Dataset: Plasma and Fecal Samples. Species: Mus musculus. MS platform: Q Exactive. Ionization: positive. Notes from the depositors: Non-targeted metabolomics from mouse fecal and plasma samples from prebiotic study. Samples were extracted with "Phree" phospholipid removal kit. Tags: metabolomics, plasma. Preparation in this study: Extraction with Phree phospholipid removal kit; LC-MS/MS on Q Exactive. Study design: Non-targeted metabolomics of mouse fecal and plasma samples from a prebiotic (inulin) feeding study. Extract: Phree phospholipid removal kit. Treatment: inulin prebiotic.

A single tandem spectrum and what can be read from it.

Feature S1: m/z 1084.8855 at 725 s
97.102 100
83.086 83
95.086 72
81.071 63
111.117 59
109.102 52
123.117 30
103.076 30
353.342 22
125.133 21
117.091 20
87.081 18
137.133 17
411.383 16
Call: Fragments with one fitting formula: 111.117 C8H15+, 97.102 C7H13+, 95.086 C7H11+, 83.086 C6H11+, 81.071 C6H9+. No confident formula. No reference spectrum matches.
